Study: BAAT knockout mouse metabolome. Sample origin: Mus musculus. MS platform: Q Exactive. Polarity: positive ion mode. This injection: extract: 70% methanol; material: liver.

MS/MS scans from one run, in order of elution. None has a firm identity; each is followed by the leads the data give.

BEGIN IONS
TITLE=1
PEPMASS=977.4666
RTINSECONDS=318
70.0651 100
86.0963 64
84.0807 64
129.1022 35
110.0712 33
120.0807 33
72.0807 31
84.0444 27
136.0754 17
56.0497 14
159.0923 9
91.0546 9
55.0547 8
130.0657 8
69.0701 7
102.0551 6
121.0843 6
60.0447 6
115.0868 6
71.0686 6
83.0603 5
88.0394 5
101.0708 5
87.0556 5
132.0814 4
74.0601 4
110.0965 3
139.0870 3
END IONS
Fragments with one fitting formula: 130.0657 C9H8N+, 115.0868 C5H11N2O+, 110.0712 C5H8N3+, 102.0551 C4H8NO2+, 91.0546 C7H7+, 86.0963 C5H12N+, 84.0807 C5H10N+, 84.0444 C4H6NO+, 83.0603 C4H7N2+, 72.0807 C4H10N+, 70.0651 C4H8N+, 69.0701 C5H9+, 60.0447 C2H6NO+, 56.0497 C3H6N+, 55.0547 C4H7+.

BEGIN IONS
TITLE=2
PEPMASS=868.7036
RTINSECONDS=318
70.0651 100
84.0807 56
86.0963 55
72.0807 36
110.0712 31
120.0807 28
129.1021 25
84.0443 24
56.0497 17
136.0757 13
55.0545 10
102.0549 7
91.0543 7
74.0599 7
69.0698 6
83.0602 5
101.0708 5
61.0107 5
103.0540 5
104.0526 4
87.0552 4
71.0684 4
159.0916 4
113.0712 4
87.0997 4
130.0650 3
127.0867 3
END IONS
Fragments with one fitting formula: 110.0712 C5H8N3+, 102.0549 C4H8NO2+, 101.0708 C4H9N2O+, 91.0543 C7H7+, 86.0963 C5H12N+, 84.0807 C5H10N+, 84.0443 C4H6NO+, 83.0602 C4H7N2+, 74.0599 C3H8NO+, 72.0807 C4H10N+, 70.0651 C4H8N+, 69.0698 C5H9+, 56.0497 C3H6N+, 55.0545 C4H7+.

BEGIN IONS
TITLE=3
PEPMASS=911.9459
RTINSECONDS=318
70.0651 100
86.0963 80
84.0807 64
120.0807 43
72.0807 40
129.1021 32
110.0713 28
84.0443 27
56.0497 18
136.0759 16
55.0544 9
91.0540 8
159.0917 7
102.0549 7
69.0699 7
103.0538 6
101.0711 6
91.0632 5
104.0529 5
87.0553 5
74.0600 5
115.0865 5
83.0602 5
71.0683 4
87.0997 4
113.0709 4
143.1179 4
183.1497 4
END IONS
Fragments with one fitting formula: 159.0917 C10H11N2+, 115.0865 C5H11N2O+, 110.0713 C5H8N3+, 103.0538 C8H7+, 102.0549 C4H8NO2+, 101.0711 C4H9N2O+, 91.0540 C7H7+, 87.0553 C3H7N2O+, 86.0963 C5H12N+, 84.0807 C5H10N+, 84.0443 C4H6NO+, 74.0600 C3H8NO+, 72.0807 C4H10N+, 70.0651 C4H8N+, 69.0699 C5H9+, 56.0497 C3H6N+, 55.0544 C4H7+.

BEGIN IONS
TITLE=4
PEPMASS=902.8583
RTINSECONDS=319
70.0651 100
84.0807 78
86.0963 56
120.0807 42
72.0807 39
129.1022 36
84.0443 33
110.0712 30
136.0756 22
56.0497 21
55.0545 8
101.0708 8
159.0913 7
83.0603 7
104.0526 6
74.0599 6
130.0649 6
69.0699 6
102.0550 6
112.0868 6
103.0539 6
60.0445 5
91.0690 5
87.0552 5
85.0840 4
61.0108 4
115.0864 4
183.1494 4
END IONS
Fragments with one fitting formula: 159.0913 C10H11N2+, 130.0649 C9H8N+, 112.0868 C5H10N3+, 110.0712 C5H8N3+, 103.0539 C8H7+, 102.0550 C4H8NO2+, 101.0708 C4H9N2O+, 86.0963 C5H12N+, 84.0807 C5H10N+, 84.0443 C4H6NO+, 83.0603 C4H7N2+, 74.0599 C3H8NO+, 72.0807 C4H10N+, 70.0651 C4H8N+, 69.0699 C5H9+, 56.0497 C3H6N+, 55.0545 C4H7+.

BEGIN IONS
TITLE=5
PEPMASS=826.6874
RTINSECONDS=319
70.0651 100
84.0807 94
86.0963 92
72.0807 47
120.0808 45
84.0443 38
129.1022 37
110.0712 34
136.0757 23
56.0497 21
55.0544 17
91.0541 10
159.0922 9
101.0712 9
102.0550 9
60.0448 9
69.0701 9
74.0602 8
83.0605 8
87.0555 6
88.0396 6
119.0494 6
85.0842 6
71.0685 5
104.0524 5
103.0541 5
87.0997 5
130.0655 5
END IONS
Fragments with one fitting formula: 159.0922 C10H11N2+, 110.0712 C5H8N3+, 102.0550 C4H8NO2+, 101.0712 C4H9N2O+, 91.0541 C7H7+, 88.0396 C3H6NO2+, 87.0555 C3H7N2O+, 86.0963 C5H12N+, 84.0807 C5H10N+, 84.0443 C4H6NO+, 83.0605 C4H7N2+, 74.0602 C3H8NO+, 72.0807 C4H10N+, 70.0651 C4H8N+, 69.0701 C5H9+, 60.0448 C2H6NO+, 56.0497 C3H6N+, 55.0544 C4H7+.

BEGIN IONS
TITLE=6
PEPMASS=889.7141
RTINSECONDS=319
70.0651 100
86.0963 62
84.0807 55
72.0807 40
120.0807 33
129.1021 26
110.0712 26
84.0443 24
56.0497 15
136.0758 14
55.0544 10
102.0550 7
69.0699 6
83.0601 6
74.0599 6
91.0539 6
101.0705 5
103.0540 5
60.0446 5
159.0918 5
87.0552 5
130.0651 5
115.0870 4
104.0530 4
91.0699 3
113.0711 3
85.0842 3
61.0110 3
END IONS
Fragments with one fitting formula: 159.0918 C10H11N2+, 110.0712 C5H8N3+, 103.0540 C8H7+, 102.0550 C4H8NO2+, 101.0705 C4H9N2O+, 91.0539 C7H7+, 86.0963 C5H12N+, 84.0807 C5H10N+, 84.0443 C4H6NO+, 83.0601 C4H7N2+, 74.0599 C3H8NO+, 72.0807 C4H10N+, 70.0651 C4H8N+, 69.0699 C5H9+, 60.0446 C2H6NO+, 56.0497 C3H6N+, 55.0544 C4H7+.

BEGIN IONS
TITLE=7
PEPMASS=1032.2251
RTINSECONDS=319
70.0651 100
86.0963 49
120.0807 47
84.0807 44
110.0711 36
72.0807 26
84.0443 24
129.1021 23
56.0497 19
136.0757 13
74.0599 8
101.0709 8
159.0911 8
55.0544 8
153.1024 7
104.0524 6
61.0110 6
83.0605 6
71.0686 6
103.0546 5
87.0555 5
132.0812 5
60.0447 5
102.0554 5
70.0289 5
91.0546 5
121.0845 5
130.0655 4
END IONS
Fragments with one fitting formula: 159.0911 C10H11N2+, 153.1024 C8H13N2O+, 110.0711 C5H8N3+, 103.0546 C8H7+, 101.0709 C4H9N2O+, 86.0963 C5H12N+, 84.0807 C5H10N+, 84.0443 C4H6NO+, 83.0605 C4H7N2+, 74.0599 C3H8NO+, 72.0807 C4H10N+, 70.0651 C4H8N+, 56.0497 C3H6N+, 55.0544 C4H7+.

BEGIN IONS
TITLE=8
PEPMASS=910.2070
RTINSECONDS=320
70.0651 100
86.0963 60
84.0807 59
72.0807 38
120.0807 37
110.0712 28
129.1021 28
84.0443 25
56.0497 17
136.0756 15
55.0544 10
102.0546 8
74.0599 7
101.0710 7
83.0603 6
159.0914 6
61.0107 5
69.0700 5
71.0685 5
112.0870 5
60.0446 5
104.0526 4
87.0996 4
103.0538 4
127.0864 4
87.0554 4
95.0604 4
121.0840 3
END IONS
Fragments with one fitting formula: 159.0914 C10H11N2+, 110.0712 C5H8N3+, 102.0546 C4H8NO2+, 101.0710 C4H9N2O+, 86.0963 C5H12N+, 84.0807 C5H10N+, 84.0443 C4H6NO+, 83.0603 C4H7N2+, 74.0599 C3H8NO+, 72.0807 C4H10N+, 70.0651 C4H8N+, 56.0497 C3H6N+, 55.0544 C4H7+.

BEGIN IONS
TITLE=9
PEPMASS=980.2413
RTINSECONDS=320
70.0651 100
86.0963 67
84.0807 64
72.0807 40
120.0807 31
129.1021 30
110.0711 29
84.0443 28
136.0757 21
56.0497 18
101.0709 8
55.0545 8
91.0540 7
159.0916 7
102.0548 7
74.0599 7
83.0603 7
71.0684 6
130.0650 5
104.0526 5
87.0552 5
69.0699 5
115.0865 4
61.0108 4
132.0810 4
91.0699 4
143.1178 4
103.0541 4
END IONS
Fragments with one fitting formula: 159.0916 C10H11N2+, 130.0650 C9H8N+, 110.0711 C5H8N3+, 102.0548 C4H8NO2+, 101.0709 C4H9N2O+, 91.0540 C7H7+, 86.0963 C5H12N+, 84.0807 C5H10N+, 84.0443 C4H6NO+, 83.0603 C4H7N2+, 74.0599 C3H8NO+, 72.0807 C4H10N+, 70.0651 C4H8N+, 56.0497 C3H6N+, 55.0545 C4H7+.

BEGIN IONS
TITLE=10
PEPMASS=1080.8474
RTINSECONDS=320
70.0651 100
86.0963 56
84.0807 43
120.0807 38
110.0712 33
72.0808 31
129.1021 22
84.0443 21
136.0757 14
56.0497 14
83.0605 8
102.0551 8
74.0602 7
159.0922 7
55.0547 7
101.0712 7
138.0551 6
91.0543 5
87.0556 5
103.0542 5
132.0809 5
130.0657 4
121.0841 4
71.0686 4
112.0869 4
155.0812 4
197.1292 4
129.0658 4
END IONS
Fragments with one fitting formula: 159.0922 C10H11N2+, 138.0551 C7H8NO2+, 110.0712 C5H8N3+, 102.0551 C4H8NO2+, 101.0712 C4H9N2O+, 91.0543 C7H7+, 86.0963 C5H12N+, 84.0807 C5H10N+, 84.0443 C4H6NO+, 83.0605 C4H7N2+, 74.0602 C3H8NO+, 72.0808 C4H10N+, 70.0651 C4H8N+, 56.0497 C3H6N+, 55.0547 C4H7+.

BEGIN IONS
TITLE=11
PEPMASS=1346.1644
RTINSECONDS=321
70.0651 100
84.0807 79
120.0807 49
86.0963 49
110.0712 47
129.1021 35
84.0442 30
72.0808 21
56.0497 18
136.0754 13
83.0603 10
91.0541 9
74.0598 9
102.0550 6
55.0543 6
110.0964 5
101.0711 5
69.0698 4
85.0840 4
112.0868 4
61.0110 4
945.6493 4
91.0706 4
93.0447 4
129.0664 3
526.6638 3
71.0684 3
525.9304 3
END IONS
Fragments with one fitting formula: 110.0964 C7H12N+, 110.0712 C5H8N3+, 102.0550 C4H8NO2+, 101.0711 C4H9N2O+, 91.0541 C7H7+, 86.0963 C5H12N+, 84.0807 C5H10N+, 84.0442 C4H6NO+, 83.0603 C4H7N2+, 74.0598 C3H8NO+, 72.0808 C4H10N+, 70.0651 C4H8N+, 56.0497 C3H6N+, 55.0543 C4H7+.

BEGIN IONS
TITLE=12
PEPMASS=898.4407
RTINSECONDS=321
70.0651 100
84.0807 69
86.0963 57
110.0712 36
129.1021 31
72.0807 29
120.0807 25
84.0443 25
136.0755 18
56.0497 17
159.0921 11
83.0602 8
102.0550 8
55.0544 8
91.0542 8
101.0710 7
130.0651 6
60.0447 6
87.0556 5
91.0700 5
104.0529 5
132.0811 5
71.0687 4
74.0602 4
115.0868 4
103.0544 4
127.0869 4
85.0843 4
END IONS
Fragments with one fitting formula: 159.0921 C10H11N2+, 130.0651 C9H8N+, 110.0712 C5H8N3+, 102.0550 C4H8NO2+, 101.0710 C4H9N2O+, 91.0542 C7H7+, 87.0556 C3H7N2O+, 86.0963 C5H12N+, 84.0807 C5H10N+, 84.0443 C4H6NO+, 83.0602 C4H7N2+, 72.0807 C4H10N+, 70.0651 C4H8N+, 60.0447 C2H6NO+, 56.0497 C3H6N+, 55.0544 C4H7+.

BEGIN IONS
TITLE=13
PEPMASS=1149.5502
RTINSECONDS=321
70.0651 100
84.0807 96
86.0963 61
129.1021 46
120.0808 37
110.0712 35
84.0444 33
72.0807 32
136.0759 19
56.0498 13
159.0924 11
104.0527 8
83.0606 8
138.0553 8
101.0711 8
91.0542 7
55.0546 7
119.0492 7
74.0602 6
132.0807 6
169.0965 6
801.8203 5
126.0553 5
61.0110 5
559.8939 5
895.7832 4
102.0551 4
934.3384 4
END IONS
Fragments with one fitting formula: 138.0553 C7H8NO2+, 132.0807 C9H10N+, 110.0712 C5H8N3+, 101.0711 C4H9N2O+, 91.0542 C7H7+, 86.0963 C5H12N+, 84.0807 C5H10N+, 84.0444 C4H6NO+, 83.0606 C4H7N2+, 74.0602 C3H8NO+, 72.0807 C4H10N+, 70.0651 C4H8N+, 56.0498 C3H6N+, 55.0546 C4H7+.

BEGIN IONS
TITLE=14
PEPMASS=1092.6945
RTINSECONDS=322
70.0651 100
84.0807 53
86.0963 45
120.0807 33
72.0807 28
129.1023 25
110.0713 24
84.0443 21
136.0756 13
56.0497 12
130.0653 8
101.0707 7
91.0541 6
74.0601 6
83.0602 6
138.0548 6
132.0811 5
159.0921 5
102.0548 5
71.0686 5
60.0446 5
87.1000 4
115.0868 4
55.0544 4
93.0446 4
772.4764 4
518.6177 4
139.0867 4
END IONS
[2M+NH4]+ of C29H47NO8; a weak lead is Glu-CA, CC(CCC(=O)NC(CCC(=O)O)C(=O)O)C1CCC2C3C(O)CC4CC(O)CCC4(C)C3CC(O)C12C or something close to it. Another ion of the same compound would help confirm this.
Peak formulas, by exact mass: 56.0497 = C3H6N+ | 60.0446 = C2H6NO+ | 70.0651 = C4H8N+ | 72.0807 = C4H10N+ | 74.0601 = C3H8NO+ | 83.0602 = C4H7N2+ | 84.0443 = C4H6NO+ | 84.0807 = C5H10N+ | 86.0963 = C5H12N+ | 91.0541 = C7H7+ | 101.0707 = C4H9N2O+ | 102.0548 = C4H8NO2+ | 110.0713 = C5H8N3+ | 130.0653 = C9H8N+ | 132.0811 = C9H10N+ | 138.0548 = C7H8NO2+ | 159.0921 = C10H11N2+

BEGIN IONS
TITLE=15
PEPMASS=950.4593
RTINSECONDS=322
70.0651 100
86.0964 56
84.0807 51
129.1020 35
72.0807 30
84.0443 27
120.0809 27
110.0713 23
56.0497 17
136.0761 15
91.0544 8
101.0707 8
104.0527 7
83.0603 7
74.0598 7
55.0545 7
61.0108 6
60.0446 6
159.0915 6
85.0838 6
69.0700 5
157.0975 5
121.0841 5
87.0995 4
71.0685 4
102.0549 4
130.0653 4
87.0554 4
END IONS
Fragments with one fitting formula: 159.0915 C10H11N2+, 110.0713 C5H8N3+, 101.0707 C4H9N2O+, 91.0544 C7H7+, 86.0964 C5H12N+, 84.0807 C5H10N+, 84.0443 C4H6NO+, 83.0603 C4H7N2+, 74.0598 C3H8NO+, 72.0807 C4H10N+, 70.0651 C4H8N+, 69.0700 C5H9+, 60.0446 C2H6NO+, 56.0497 C3H6N+, 55.0545 C4H7+.

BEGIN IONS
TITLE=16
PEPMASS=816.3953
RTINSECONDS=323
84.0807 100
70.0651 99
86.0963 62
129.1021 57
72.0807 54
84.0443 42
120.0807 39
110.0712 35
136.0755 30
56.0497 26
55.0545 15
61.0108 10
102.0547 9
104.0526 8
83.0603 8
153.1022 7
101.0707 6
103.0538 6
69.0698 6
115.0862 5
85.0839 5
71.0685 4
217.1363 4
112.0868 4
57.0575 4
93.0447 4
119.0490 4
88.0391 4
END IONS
Fragments with one fitting formula: 153.1022 C8H13N2O+, 115.0862 C5H11N2O+, 110.0712 C5H8N3+, 103.0538 C8H7+, 102.0547 C4H8NO2+, 101.0707 C4H9N2O+, 86.0963 C5H12N+, 84.0807 C5H10N+, 84.0443 C4H6NO+, 83.0603 C4H7N2+, 72.0807 C4H10N+, 70.0651 C4H8N+, 69.0698 C5H9+, 56.0497 C3H6N+, 55.0545 C4H7+.

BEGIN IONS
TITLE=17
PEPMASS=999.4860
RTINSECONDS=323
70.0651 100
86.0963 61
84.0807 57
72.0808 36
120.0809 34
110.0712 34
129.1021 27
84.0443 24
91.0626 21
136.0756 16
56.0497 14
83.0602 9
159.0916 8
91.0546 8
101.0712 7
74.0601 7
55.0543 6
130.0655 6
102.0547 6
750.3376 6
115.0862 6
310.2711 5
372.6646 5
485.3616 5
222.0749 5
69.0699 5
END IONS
Fragments with one fitting formula: 159.0916 C10H11N2+, 130.0655 C9H8N+, 115.0862 C5H11N2O+, 110.0712 C5H8N3+, 102.0547 C4H8NO2+, 101.0712 C4H9N2O+, 91.0546 C7H7+, 86.0963 C5H12N+, 84.0807 C5H10N+, 84.0443 C4H6NO+, 83.0602 C4H7N2+, 74.0601 C3H8NO+, 72.0808 C4H10N+, 70.0651 C4H8N+, 56.0497 C3H6N+, 55.0543 C4H7+.

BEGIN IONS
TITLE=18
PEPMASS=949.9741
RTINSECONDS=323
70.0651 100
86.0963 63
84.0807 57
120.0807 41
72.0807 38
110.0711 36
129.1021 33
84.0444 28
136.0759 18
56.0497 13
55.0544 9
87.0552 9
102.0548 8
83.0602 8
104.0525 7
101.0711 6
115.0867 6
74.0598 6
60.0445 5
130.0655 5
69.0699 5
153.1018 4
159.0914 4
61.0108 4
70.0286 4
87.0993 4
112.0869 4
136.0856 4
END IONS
Fragments with one fitting formula: 115.0867 C5H11N2O+, 110.0711 C5H8N3+, 102.0548 C4H8NO2+, 101.0711 C4H9N2O+, 87.0552 C3H7N2O+, 86.0963 C5H12N+, 84.0807 C5H10N+, 84.0444 C4H6NO+, 83.0602 C4H7N2+, 74.0598 C3H8NO+, 72.0807 C4H10N+, 70.0651 C4H8N+, 60.0445 C2H6NO+, 56.0497 C3H6N+, 55.0544 C4H7+.

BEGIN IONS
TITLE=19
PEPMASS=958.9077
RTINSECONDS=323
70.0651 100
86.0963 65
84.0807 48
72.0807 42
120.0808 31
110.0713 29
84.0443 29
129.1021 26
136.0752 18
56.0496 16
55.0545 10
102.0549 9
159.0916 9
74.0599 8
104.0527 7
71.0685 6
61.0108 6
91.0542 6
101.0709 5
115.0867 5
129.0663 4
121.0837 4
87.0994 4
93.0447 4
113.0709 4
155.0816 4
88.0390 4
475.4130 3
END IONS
Fragments with one fitting formula: 159.0916 C10H11N2+, 115.0867 C5H11N2O+, 110.0713 C5H8N3+, 102.0549 C4H8NO2+, 101.0709 C4H9N2O+, 91.0542 C7H7+, 86.0963 C5H12N+, 84.0807 C5H10N+, 84.0443 C4H6NO+, 74.0599 C3H8NO+, 72.0807 C4H10N+, 70.0651 C4H8N+, 56.0496 C3H6N+, 55.0545 C4H7+.
